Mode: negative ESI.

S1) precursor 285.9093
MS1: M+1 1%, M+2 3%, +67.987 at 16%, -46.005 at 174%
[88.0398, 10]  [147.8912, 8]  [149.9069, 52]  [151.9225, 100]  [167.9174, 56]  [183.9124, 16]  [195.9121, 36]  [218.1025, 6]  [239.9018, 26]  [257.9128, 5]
Likely inorganic or metal-containing ion. Confidence 0.80. Eluted at 5.2 min. Collision energy 35.

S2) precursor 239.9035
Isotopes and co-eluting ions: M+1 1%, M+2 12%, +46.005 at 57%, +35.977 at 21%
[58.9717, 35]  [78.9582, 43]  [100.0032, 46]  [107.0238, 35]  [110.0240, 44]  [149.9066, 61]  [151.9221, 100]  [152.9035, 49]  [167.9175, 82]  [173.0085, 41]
Likely inorganic or metal-containing ion. This scan alone may not settle the call. Confidence 0.78. Eluted at 5.2 min. Collision energy 35.

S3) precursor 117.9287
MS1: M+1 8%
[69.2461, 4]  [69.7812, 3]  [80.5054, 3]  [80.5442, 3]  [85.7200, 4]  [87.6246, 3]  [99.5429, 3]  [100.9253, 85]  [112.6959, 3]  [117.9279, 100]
Likely inorganic or metal-containing ion. This scan alone may not settle the call. Confidence 0.78. Eluted at 5.2 min. Collision energy 35.

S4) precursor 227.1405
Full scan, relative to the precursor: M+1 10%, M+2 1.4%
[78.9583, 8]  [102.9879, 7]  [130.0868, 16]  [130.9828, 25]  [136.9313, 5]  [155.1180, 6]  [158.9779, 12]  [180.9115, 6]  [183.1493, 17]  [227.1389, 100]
Best ion formula, uncertain: C11H19N2O3-. Eluted at 5.2 min. Collision energy 35.

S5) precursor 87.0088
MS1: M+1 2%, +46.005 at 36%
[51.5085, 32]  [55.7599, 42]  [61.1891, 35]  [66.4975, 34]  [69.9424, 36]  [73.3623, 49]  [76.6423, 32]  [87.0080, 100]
Best ion formula, uncertain: C3H3O3-. This scan alone may not settle the call. Some main peaks are unassigned, so the spectrum may be mixed. Eluted at 5.1 min. Collision energy 35.

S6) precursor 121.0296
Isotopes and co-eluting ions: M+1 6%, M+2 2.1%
[64.0526, 2]  [92.0262, 26][C6H4O-•]  [93.0337, 3][C6H5O- (loss of CO)]  [95.1256, 3]  [114.9732, 3]  [121.0287, 100][C7H5O2- (precursor)]
[M-H]- of C7H6O2; a weak lead is 4-hydroxybenzaldehyde, O=Cc1ccc(O)cc1 or something close to it. Class: Organooxygen compounds. Confidence 0.52. Eluted at 5.2 min. Collision energy 35.
Ranked candidates for C7H6O2 [M-H]-: 4-hydroxybenzaldehyde, O=Cc1ccc(O)cc1, p=0.47; 3-Hydroxybenzaldehyde, O=Cc1cccc(O)c1, p=0.12; 2-Hydroxybenzaldehyde, O=Cc1ccccc1O, p=0.08; other, p=0.33

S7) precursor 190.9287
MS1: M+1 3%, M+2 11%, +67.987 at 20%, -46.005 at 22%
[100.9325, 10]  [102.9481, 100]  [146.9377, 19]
Likely inorganic or metal-containing ion. Confidence 0.80. Eluted at 5.3 min. Collision energy 35.

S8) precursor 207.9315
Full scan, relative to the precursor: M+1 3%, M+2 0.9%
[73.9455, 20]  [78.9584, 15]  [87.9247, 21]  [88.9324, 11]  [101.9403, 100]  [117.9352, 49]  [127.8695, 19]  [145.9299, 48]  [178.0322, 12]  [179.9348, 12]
Likely inorganic or metal-containing ion. Confidence 0.80. Eluted at 5.2 min. Collision energy 35.

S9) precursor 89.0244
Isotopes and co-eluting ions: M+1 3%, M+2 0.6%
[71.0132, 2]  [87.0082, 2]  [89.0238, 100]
The ion is C3H5O3-. This scan alone may not settle the call. Eluted at 5.2 min. Collision energy 35.

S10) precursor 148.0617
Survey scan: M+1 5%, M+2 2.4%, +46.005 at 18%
[61.1905, 17]  [64.2459, 17]  [65.6058, 17]  [68.6757, 16]  [70.0292, 67][C3H4NO- (loss of C2H6O3)]  [72.8727, 14]  [87.6547, 15]  [101.3240, 14]  [120.0658, 100][C4H10NO3- (loss of CO)]  [148.0605, 16][C5H10NO4- (precursor)]
Best ion formula, uncertain: C5H10NO4-. Confidence 0.64. Eluted at 5.1 min. Collision energy 35.
Ranked candidates for C5H11NO4 [M-H]-: N-[1,3-dihydroxy-2-(hydroxymethyl)propan-2-yl]formamide, O=CNC(CO)(CO)CO, p=0.19; N-(2,3,4-trihydroxybutyl)formamide, O=CNCC(O)C(O)CO, p=0.04; other, p=0.77

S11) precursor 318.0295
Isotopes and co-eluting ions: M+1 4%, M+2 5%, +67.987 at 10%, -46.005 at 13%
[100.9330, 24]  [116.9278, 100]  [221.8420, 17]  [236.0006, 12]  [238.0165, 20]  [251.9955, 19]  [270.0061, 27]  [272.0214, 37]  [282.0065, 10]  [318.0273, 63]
Neutral losses: 2 H2O to 282.0065, CH2O2 to 272.0214. Eluted at 5.1 min. Collision energy 35.

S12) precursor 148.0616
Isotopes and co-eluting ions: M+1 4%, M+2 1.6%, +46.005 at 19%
[53.1250, 10]  [53.4608, 10]  [53.5750, 9]  [61.1603, 13]  [70.0293, 56][C3H4NO- (loss of C2H6O3)]  [72.5548, 11]  [84.0880, 12]  [111.7405, 12]  [117.6867, 11]  [120.0660, 100][C4H10NO3- (loss of CO)]
The ion is C5H10NO4-. Confidence 0.91. Eluted at 5.2 min. Collision energy 35.

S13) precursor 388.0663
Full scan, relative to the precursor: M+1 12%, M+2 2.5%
[78.9585, 29][O3P-]  [96.9690, 100][H2O4P-]  [98.0602, 7][C5H8NO-]  [138.9790, 7][C2H4O5P-]  [145.9294, 4]  [170.0451, 5][C7H8NO4-]  [199.0005, 18][C4H8O7P- (loss of C7H11NO5)]  [300.0478, 14][C8H15NO9P- (loss of C3H4O3)]  [370.0527, 22][C11H17NO11P- (loss of H2O)]  [388.0648, 11][C11H19NO12P- (precursor)]
[M-H]- of C11H20NO12P; best candidate, uncertain: 5-N-Acetyl-9-O-phospho-neuraminic acid, CC(=O)NC1C(O)CC(O)(C(=O)O)OC1C(O)C(O)COP(=O)(O)O. Class: Organooxygen compounds. Confidence 0.68. Eluted at 5.1 min. Collision energy 35.
Ranked candidates for C11H20NO12P [M-H]-: 5-N-Acetyl-9-O-phospho-neuraminic acid, CC(=O)NC1C(O)CC(O)(C(=O)O)OC1C(O)C(O)COP(=O)(O)O, p=0.68; CC(=O)NC(C(O)CC(=O)C(=O)O)C(O)C(O)C(O)COP(=O)(O)O, p=0.14; other, p=0.18

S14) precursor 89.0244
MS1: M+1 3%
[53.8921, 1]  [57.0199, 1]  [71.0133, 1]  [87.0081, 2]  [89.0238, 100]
The ion is C3H5O3-. This scan alone may not settle the call. Eluted at 5.1 min. Collision energy 35.

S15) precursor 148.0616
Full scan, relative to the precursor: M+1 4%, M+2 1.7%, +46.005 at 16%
[58.2269, 11]  [58.7323, 13]  [60.6625, 13]  [70.0292, 57][C3H4NO- (loss of C2H6O3)]  [73.4043, 13]  [120.0659, 100][C4H10NO3- (loss of CO)]  [148.0603, 17][C5H10NO4- (precursor)]
Best ion formula, uncertain: C5H10NO4-. Confidence 0.57. Eluted at 5.3 min. Collision energy 35.
Ranked candidates for C5H11NO4 [M-H]-: N-[1,3-dihydroxy-2-(hydroxymethyl)propan-2-yl]formamide, O=CNC(CO)(CO)CO, p=0.14; N-(2,3,4-trihydroxybutyl)formamide, O=CNCC(O)C(O)CO, p=0.04; other, p=0.82

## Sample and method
Sample origin: Homo sapiens
Instrument: Thermo Fusion Tribrid Orbitrap
Study design: The study examines how faecal microbiota transplantation combined with an anti-inflammatory diet changes the mucosal metabolome in ulcerative colitis. Recto-sigmoidal biopsies were taken from non-IBD controls and from patients before and after 7 weekly FMT-AID sessions.
Preparation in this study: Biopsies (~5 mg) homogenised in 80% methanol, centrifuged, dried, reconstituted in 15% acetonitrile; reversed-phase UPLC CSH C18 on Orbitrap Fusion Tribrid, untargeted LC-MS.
Sample metadata: clinical group: non-IBD control; material: colon biopsy; treatment: none (non-IBD control); chromatography: Reversed phase; ACQUITY UPLC CSH C18 (100 x 1 mm, 1.7 um)
Title: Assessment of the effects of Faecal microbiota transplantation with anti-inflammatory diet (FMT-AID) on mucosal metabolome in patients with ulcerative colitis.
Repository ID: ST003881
